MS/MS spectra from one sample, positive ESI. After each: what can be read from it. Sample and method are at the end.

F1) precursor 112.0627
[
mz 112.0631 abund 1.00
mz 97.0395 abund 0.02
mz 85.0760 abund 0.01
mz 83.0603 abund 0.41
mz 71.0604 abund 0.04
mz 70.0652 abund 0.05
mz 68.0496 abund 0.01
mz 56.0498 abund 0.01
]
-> Fragments with one fitting formula: 83.0603 C4H7N2+, 71.0604 C3H7N2+, 70.0652 C4H8N+. No formula scored well. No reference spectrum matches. Retention 11.8 min.

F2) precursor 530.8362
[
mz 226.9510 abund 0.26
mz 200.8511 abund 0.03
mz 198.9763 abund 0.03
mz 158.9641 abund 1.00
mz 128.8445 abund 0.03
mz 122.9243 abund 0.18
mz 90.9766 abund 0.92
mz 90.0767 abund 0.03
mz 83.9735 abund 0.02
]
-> Likely salt cluster ion: C5H9O12Cl2Na7K+. Confidence 0.85. Retention 11.8 min.

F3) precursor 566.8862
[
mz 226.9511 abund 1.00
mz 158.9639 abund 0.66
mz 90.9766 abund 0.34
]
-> Reads as inorganic or metal-containing ion. Confidence 0.80. Retention 11.8 min.

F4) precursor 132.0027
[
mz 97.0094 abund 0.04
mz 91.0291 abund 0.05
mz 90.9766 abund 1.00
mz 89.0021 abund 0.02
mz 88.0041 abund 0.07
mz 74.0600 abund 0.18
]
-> No formula scored well. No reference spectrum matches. Retention 11.8 min.

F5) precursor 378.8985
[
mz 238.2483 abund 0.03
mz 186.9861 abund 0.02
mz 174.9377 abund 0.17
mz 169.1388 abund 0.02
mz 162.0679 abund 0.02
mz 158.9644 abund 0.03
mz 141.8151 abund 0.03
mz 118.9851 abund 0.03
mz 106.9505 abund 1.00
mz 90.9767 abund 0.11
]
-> Reads as inorganic or metal-containing ion. Confidence 0.80. Retention 11.8 min.

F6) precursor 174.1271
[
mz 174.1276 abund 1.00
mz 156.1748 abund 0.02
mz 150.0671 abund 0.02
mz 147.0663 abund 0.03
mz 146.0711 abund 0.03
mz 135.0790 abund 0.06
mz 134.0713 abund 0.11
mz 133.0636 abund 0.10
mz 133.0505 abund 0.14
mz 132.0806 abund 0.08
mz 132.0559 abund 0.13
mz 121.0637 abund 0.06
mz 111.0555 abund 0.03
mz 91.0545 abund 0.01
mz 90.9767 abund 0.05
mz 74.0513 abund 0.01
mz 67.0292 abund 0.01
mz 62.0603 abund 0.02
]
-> Ion formula probably C12H16N+. Retention 11.8 min.

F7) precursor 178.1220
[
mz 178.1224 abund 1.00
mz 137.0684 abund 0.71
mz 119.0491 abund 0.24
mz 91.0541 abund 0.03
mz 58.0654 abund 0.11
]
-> Likely formula C11H16NO ([M]+, ion C11H16NO+). Retention 11.8 min.

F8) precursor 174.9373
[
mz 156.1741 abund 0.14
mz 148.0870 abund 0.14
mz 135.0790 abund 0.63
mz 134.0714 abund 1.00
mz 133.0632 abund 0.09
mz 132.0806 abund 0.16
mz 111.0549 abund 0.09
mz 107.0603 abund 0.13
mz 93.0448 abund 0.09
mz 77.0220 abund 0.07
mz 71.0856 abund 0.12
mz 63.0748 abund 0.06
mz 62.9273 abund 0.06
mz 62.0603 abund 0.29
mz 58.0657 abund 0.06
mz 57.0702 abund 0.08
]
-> No formula scored well. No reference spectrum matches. Retention 11.9 min.

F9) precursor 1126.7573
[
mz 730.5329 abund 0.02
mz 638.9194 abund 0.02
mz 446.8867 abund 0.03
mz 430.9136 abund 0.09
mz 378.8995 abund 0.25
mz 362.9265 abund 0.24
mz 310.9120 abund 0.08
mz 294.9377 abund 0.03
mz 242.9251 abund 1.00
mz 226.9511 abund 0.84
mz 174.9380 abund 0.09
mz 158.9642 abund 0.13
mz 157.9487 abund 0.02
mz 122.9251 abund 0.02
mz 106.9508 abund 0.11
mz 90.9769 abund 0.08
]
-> Likely salt cluster ion: C16O16F24Na8K+. Confidence 0.71. Retention 11.9 min.

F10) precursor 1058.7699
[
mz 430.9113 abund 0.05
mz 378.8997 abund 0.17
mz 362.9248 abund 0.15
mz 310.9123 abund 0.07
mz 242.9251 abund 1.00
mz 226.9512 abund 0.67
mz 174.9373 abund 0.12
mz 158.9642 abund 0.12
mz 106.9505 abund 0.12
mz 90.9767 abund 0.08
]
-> Likely salt cluster ion: C15H11O26F6Na13K+. Confidence 0.64. Retention 11.9 min.

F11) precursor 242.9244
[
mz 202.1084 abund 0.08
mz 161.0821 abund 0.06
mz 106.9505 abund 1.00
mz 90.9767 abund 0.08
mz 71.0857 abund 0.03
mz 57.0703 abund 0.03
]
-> Likely salt cluster ion: C3HO4F3Na2K+. Confidence 0.97. Retention 11.9 min.

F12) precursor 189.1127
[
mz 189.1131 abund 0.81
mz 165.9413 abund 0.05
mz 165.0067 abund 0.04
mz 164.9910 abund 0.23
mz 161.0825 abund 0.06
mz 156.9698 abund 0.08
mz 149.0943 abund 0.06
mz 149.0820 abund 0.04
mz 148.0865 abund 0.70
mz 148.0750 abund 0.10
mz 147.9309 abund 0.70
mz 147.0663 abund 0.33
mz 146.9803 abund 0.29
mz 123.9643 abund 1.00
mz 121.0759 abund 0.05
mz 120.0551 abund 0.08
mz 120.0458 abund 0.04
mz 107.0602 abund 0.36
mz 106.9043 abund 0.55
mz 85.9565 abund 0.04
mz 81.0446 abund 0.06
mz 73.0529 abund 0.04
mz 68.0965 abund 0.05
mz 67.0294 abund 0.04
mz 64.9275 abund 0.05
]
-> Ion formula probably C10H13N4+. This scan alone may not settle the call. Some main peaks are unassigned, so the spectrum may be mixed. Retention 11.9 min.

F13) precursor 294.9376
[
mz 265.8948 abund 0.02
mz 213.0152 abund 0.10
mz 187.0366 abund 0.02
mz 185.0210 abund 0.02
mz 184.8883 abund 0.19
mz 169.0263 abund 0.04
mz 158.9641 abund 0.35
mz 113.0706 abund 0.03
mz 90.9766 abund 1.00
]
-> Reads as inorganic or metal-containing ion. Confidence 0.80. Retention 11.9 min.

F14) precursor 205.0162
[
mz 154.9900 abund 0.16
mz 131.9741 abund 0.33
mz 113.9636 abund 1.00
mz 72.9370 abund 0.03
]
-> Reads as inorganic or metal-containing ion. Confidence 0.80. Retention 11.9 min.

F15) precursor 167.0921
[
mz 167.0924 abund 0.20 (precursor)
mz 154.9898 abund 0.03
mz 150.1025 abund 0.06
mz 143.9666 abund 0.04
mz 142.9669 abund 0.04
mz 135.0383 abund 0.16
mz 131.9742 abund 0.17
mz 126.0331 abund 0.04
mz 125.9722 abund 0.02
mz 125.0821 abund 1.00 (C5H9N4+ loss of C2H2O)
mz 124.0868 abund 0.10 (C6H10N3+ loss of HNCO)
mz 124.0741 abund 0.02
mz 120.0807 abund 0.03
mz 115.0865 abund 0.24
mz 114.0743 abund 0.02
mz 113.9637 abund 0.29
mz 113.0709 abund 0.33 (C5H9N2O+ loss of C2H2N2)
mz 109.0759 abund 0.05 (C6H9N2+ loss of CH2N2O)
mz 85.0759 abund 0.02
mz 83.0603 abund 0.02
mz 72.9370 abund 0.04
]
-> Likely formula C7H10N4O ([M+H]+, ion C7H11N4O+). Confidence 0.73. Retention 11.9 min.
Chance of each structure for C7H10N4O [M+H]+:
CC(=O)Nc1nnc(C)c(C)n1 (in silico), p=0.07
CC(=O)Nc1nc(C)nc(C)n1 (in silico), p=0.06
something else, p=0.87

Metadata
Sample origin: Equus quagga boehmi
Acquired on: Q Exactive
Run details: extract: 50% methanol; method: LC-MS/MS, Q Exactive, DDA; material: feces
Project: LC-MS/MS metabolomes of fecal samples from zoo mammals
